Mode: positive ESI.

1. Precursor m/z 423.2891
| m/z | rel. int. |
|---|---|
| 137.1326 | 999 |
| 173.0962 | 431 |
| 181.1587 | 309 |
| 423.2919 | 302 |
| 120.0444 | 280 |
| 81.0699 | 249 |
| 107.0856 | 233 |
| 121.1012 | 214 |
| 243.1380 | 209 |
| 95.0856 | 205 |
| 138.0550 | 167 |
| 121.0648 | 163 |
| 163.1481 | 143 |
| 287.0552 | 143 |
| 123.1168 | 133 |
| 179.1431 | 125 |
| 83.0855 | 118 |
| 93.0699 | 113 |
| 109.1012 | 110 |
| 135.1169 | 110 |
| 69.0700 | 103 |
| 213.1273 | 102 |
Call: Tentative composition C28H39O3+. Elutes at 324 s.
Peaks: 423.2919 = C28H39O3+ (precursor) | 243.1380 = C16H19O2+ | 213.1273 = C15H17O+ | 181.1587 = C12H21O+ | 179.1431 = C12H19O+ | 173.0962 = C12H13O+ | 163.1481 = C12H19+ | 137.1326 = C10H17+ | 135.1169 = C10H15+ | 123.1168 = C9H15+ | 121.1012 = C9H13+ | 121.0648 = C8H9O+ | 109.1012 = C8H13+ | 107.0856 = C8H11+ | 95.0856 = C7H11+ | 93.0699 = C7H9+ | 83.0855 = C6H11+ | 81.0699 = C6H9+ | 69.0700 = C5H9+

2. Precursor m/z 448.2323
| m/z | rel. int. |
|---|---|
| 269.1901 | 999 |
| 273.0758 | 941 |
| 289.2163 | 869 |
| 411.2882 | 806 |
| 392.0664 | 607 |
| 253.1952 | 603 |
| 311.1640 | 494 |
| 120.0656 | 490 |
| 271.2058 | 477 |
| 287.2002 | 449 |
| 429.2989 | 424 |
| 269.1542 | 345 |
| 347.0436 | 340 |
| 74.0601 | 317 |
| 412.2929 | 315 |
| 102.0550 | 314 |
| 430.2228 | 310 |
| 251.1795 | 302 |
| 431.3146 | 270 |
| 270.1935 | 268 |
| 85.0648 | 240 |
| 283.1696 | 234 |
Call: Tentative composition C24H34NO7+. Elutes at 324 s.
Peaks: 430.2228 = C24H32NO6+ loss of H2O | 311.1640 = C20H23O3+ | 289.2163 = C19H29O2+ | 287.2002 = C19H27O2+ | 283.1696 = C19H23O2+ | 273.0758 = C15H13O5+ | 271.2058 = C19H27O+ | 269.1901 = C19H25O+ | 269.1542 = C18H21O2+ | 253.1952 = C19H25+ | 251.1795 = C19H23+ | 120.0656 = C4H10NO3+ | 102.0550 = C4H8NO2+ | 85.0648 = C5H9O+ | 74.0601 = C3H8NO+

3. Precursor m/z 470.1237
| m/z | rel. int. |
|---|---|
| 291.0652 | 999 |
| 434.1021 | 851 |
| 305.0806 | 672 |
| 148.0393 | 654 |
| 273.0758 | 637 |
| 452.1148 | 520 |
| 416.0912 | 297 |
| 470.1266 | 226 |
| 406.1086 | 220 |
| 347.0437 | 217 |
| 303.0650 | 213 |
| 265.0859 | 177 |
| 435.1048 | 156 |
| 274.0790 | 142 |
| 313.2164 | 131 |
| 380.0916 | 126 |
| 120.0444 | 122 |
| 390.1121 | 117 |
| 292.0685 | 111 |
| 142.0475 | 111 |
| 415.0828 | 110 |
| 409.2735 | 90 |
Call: Likely formula C27H19NO7 ([M+H]+, ion C27H20NO7+). Elutes at 325 s.
Peaks: 470.1266 = C27H20NO7+ (precursor) | 434.1021 = C27H16NO5+ loss of 2 H2O | 416.0912 = C27H14NO4+ loss of 3 H2O | 415.0828 = C24H15O7+ loss of C3H5N | 406.1086 = C26H16NO4+ loss of CH2O2 + H2O | 390.1121 = C26H16NO3+ loss of CH4O4 | 380.0916 = C24H14NO4+ loss of C3H6O3 | 305.0806 = C19H13O4+ | 303.0650 = C19H11O4+ | 291.0652 = C18H11O4+ | 273.0758 = C15H13O5+ | 265.0859 = C17H13O3+ | 148.0393 = C8H6NO2+ | 120.0444 = C7H6NO+

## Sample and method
Organism: Alternaria
MS platform: Q Exactive
Study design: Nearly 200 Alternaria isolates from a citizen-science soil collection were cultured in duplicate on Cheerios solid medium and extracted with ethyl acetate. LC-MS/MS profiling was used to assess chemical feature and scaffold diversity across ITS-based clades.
Time: 3 weeks
Material: fungal culture extract
Method: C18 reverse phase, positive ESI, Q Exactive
Extract: ethyl acetate
Title: Chemical and Genetic Fungal Diversity
Tags: LCMS, ALTERNARIA
